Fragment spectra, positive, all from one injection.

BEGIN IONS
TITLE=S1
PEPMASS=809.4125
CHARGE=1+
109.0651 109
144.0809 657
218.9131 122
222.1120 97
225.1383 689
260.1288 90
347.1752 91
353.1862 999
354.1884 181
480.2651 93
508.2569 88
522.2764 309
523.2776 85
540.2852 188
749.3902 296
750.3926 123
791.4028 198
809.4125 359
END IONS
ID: [M+H]+ of C46H56N4O9; a weak lead is C=CC1(O)CC2CN(CCc3c([nH]c4ccccc34)C(C(=O)OC)(c3cc4c(cc3OC)N(C)C3C(O)(C(=O)OC)C(OC(C)=O)C5(CC)C=CCN6CCC43C65)C2)C1 or something close to it. Observed at 271 s.
Assigned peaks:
  809.4125 C46H57N4O9+ (precursor)
  791.4028 C46H55N4O8+ (H2O lost)
  749.3902 C44H53N4O7+ (C2H4O2 lost)
  540.2852 C33H38N3O4+
  522.2764 C33H36N3O3+
  480.2651 C31H34N3O2+
  353.1862 C21H25N2O3+
  347.1752 C22H23N2O2+
  260.1288 C15H18NO3+
  225.1383 C15H17N2+
  222.1120 C12H16NO3+
  144.0809 C10H10N+
  109.0651 C7H9O+
Candidates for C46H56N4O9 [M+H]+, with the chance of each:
  Leurosine, CCC12CN3CCc4c([nH]c5ccccc45)C(C(=O)OC)(c4cc5c(cc4OC)N(C)C4C(O)(C(=O)OC)C(OC(C)=O)C6(CC)C=CCN7CCC54C76)CC(C3)C1O2: 0.19
  C=CC1(O)CC2CN(CCc3c([nH]c4ccccc34)C(C(=O)OC)(c3cc4c(cc3OC)N(C)C3C(O)(C(=O)OC)C(OC(C)=O)C5(CC)C=CCN6CCC43C65)C2)C1: 0.05
  CCC1(O)CC2CC(C(=O)OC)(c3cc4c(cc3OC)N(C)C3C(O)(C(=O)OC)C(OC(C)=O)C5(CC)C=CCN6CCC43C65)n3c4c(c5ccccc53)CCN(C1)C42: 0.04
  Catharanthamine, CCC12CC3CN(CCc4c([nH]c5ccccc45)C(C(=O)OC)(c4cc5c(cc4OC)N(C)C4C(O)(C(=O)OC)C(OC(C)=O)C6(CC)C=CCN7CCC54C76)C3O1)C2: 0.03
  not listed: 0.69

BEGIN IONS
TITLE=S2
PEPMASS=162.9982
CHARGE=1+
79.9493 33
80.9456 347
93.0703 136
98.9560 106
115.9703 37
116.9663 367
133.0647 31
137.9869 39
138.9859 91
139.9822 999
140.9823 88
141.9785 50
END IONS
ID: Reads as inorganic or metal-containing ion. Observed at 273 s.

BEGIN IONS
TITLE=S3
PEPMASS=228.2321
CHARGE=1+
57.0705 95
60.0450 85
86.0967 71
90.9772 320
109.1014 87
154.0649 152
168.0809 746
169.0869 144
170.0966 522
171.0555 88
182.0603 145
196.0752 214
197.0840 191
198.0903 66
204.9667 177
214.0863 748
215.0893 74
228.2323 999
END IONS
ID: Best ion formula, uncertain: C14H30NO+. The call may need more than this one scan. Some main peaks are unassigned, so the spectrum may be mixed. Observed at 273 s.

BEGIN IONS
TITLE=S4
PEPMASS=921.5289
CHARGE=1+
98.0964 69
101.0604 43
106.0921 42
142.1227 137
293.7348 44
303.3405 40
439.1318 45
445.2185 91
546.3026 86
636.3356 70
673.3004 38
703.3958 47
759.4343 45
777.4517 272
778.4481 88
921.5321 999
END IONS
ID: [M+Na]+ of C46H78N2O15; a weak lead is Spiramycin III, CCC(=O)OC1CC(=O)OC(C)CC=CC=CC(OC2CCC(N(C)C)C(C)O2)C(C)CC(CC=O)C(OC2OC(C)C(OC3CC(C)(O)C(O)C(C)O3)C(N(C)C)C2O)C1OC or something close to it. Class: Organooxygen compounds. Observed at 273 s.
Assigned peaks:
  921.5321 C46H78N2NaO15+ (precursor)
  777.4517 C39H66N2NaO12+
  636.3356 C31H51NNaO11+
  445.2185 C20H33N2O9+
  142.1227 C8H16NO+
  101.0604 C5H9O2+
  98.0964 C6H12N+
Candidates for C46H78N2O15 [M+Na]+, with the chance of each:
  Spiramycin III, CCC(=O)OC1CC(=O)OC(C)CC=CC=CC(OC2CCC(N(C)C)C(C)O2)C(C)CC(CC=O)C(OC2OC(C)C(OC3CC(C)(O)C(O)C(C)O3)C(N(C)C)C2O)C1OC: 0.25
  CCC(=O)OC1CC(=O)OC(C)CC=CC=CC(OC2CCC(N(C)C)C(C)O2)C(C)CC(OC=O)C(OC2OC(C)C(OC3CC(C)(O)C(O)C(C)O3)C(N(C)C)C2O)C1CC: 0.03
  not listed: 0.72

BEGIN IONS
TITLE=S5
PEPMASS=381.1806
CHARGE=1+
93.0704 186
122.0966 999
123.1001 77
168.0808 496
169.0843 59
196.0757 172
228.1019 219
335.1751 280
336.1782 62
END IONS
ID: Ion C22H25N2O4+, likely [M+H]+ of C22H24N2O4; structure open. Observed at 274 s.
Assigned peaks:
  335.1751 C21H23N2O2+ (CH2O2 lost)
  228.1019 C14H14NO2+
  196.0757 C13H10NO+
  168.0808 C12H10N+
  122.0966 C8H12N+
  93.0704 C7H9+

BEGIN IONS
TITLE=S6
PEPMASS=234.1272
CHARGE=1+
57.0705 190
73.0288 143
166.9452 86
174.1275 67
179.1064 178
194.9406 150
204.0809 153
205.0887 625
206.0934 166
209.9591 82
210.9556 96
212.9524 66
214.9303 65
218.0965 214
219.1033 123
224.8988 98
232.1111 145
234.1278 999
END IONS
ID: Best ion formula, uncertain: C17H16N+. Observed at 274 s.

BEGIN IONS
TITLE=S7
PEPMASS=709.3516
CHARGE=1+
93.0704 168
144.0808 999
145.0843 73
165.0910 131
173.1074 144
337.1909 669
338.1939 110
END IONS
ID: By mass alone: 173.1074 C11H13N2+, 144.0808 C10H10N+, 93.0704 C7H9+. Formula: undetermined. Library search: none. Observed at 275 s.

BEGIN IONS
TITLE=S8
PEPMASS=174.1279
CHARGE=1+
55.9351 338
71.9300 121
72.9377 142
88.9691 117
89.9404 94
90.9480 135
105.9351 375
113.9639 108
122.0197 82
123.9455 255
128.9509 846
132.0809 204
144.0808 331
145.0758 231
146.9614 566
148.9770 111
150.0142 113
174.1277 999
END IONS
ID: Best ion formula, uncertain: C12H16N+. Some main peaks are unassigned, so the spectrum may be mixed. Observed at 278 s.

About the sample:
MS platform: Q Exactive HF
Preparation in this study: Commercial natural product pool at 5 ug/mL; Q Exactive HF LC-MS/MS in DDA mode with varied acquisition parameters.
Sample: dose: 5 ug/mL; material: commercial natural products pool; method: DDA, isolation window setting 4
Dataset: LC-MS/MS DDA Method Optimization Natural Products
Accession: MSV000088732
